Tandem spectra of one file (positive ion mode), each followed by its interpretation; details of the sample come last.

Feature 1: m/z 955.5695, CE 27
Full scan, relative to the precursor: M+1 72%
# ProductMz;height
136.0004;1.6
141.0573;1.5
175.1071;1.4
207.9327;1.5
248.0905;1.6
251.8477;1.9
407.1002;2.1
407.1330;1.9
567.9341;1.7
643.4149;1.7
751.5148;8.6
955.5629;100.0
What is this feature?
Tentative composition C56H84KO10+. Another ion of the same compound would help confirm this. RT 8.7 min.

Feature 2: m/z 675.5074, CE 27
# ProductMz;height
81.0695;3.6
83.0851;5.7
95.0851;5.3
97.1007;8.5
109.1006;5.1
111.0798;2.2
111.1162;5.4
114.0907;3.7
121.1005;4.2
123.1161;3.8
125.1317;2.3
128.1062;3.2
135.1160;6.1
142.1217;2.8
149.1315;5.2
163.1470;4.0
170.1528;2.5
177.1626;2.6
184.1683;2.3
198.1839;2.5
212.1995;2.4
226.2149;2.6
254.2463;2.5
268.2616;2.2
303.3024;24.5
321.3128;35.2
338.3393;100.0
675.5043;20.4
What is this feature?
Tentative composition C39H70NaO7+. The selected precursor is its M+2 isotope peak. The spectrum may be mixed. RT 8.7 min.

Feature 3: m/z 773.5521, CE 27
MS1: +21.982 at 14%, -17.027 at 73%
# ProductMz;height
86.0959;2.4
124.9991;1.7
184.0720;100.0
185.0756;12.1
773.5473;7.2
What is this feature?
Likely the lipid PC 34:3;O (C42H78NO9P, [M+H]+). The selected precursor is its M+1 isotope peak. RT 8.7 min.

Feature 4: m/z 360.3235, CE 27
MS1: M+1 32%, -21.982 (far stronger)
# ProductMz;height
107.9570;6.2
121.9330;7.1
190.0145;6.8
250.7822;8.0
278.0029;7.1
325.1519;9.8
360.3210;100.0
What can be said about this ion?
Composition C22H43NNaO+; not identified further. Another ion of the same compound would help confirm this. RT 8.7 min.

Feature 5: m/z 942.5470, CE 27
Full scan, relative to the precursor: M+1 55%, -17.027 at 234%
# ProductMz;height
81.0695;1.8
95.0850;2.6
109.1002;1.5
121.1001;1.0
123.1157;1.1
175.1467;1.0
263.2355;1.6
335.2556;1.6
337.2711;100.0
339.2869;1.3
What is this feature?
Tentative composition C45H86NO15P2+. Another ion of the same compound would help confirm this. RT 8.7 min.
Fragment ions: 337.2711 = C21H37O3+

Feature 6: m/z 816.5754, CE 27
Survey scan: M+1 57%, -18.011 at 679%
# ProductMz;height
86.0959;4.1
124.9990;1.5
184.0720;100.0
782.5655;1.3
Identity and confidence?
Likely the lipid PC 36:3;O2 (C44H82NO10P, [M+H]+). RT 8.7 min.
Fragment ions: 86.0959 = C5H12N+; 184.0720 = C5H15NO4P+

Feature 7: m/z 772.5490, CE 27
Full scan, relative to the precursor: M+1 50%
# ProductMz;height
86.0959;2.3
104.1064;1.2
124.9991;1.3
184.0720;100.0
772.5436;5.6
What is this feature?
Likely the lipid PC 34:3;O (C42H78NO9P, [M+H]+). RT 8.7 min.
Fragment ions: 184.0720 = C5H15NO4P+; 772.5436 = precursor

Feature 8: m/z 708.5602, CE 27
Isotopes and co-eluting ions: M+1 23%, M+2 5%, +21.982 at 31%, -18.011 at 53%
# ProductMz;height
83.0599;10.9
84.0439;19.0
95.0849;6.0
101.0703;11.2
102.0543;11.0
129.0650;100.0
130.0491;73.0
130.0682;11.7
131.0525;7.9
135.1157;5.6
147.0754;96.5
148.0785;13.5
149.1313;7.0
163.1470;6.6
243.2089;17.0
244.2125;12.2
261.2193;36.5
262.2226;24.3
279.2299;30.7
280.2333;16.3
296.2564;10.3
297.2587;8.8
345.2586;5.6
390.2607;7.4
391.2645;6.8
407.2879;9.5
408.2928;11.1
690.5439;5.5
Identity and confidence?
Fragments with one fitting formula: 163.1470 C12H19+, 149.1313 C11H17+, 147.0754 C5H11N2O3+, 135.1157 C10H15+, 130.0491 C5H8NO3+, 129.0650 C5H9N2O2+, 102.0543 C4H8NO2+, 101.0703 C4H9N2O+, 95.0849 C7H11+, 84.0439 C4H6NO+, 83.0599 C4H7N2+. RT 8.7 min.

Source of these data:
Sample origin: Helicoverpa armigera
Instrument: Thermo Fusion Tribrid Orbitrap
Study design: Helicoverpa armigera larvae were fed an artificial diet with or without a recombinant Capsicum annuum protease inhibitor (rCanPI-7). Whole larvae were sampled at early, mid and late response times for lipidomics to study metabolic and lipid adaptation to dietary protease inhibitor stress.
Sample: time: early response (0.5-6 h); medium: artificial diet; method: positive mode; treatment: artificial diet (control); material: whole larvae
Project: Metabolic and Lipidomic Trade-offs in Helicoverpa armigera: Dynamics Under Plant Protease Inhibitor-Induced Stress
